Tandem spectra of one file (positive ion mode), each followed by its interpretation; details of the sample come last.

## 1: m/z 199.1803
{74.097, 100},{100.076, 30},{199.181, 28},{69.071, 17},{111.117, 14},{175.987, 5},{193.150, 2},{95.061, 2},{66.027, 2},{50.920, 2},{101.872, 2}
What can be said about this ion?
Fragments with one fitting formula: 111.117 C8H15+, 74.097 C4H12N+, 69.071 C5H9+. Formula: undetermined. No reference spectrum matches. Retention time: 1685 s.

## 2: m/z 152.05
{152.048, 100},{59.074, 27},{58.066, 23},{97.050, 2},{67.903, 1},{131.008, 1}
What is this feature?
Fragments with one fitting formula: 58.066 C3H8N+. Formula: undetermined. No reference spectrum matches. Retention time: 1686 s.

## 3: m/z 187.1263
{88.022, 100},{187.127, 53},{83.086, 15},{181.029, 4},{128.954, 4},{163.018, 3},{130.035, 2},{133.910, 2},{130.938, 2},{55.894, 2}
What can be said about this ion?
Fragments with one fitting formula: 83.086 C6H11+. Formula: undetermined. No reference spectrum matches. Retention time: 1689 s.

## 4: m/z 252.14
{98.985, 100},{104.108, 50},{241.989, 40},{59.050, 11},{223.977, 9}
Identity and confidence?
Fragments with one fitting formula: 104.108 C5H14NO+, 59.050 C3H7O+. Possible markers: 104.108 (choline). Formula: undetermined. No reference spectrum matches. Retention time: 1689 s.

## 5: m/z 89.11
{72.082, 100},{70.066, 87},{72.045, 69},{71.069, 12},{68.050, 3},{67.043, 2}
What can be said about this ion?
Fragments with one fitting formula: 72.082 C4H10N+. Formula: undetermined. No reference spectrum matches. Retention time: 1691 s.

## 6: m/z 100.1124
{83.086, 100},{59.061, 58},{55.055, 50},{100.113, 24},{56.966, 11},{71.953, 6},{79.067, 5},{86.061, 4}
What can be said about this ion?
Fragments with one fitting formula: 83.086 C6H11+, 55.055 C4H7+. Formula: undetermined. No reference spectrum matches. Retention time: 1692 s.

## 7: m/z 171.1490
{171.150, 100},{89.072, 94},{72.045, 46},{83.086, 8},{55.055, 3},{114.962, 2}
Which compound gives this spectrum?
Fragments with one fitting formula: 89.072 C3H9N2O+, 83.086 C6H11+, 72.045 C3H6NO+. Formula: undetermined. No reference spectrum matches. Retention time: 1693 s.

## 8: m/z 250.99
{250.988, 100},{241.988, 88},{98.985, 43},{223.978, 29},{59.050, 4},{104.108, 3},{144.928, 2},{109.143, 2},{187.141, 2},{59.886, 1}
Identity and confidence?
Reads as inorganic or metal-containing ion. Retention time: 1697 s.

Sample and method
Organism: Geodermatophilaceae_bacterium
Mass spectrometer: Q Exactive
Preparation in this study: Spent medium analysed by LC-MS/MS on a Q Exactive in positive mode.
This injection: strain: URHB0062; material: spent medium; treatment: bacterial isolate incubation in plant exudates; method: Q Exactive, positive mode, LC-MS/MS
Data set: Avena isolates exudates uptake
Keywords: Avena, isolates, exudates, uptake
Repository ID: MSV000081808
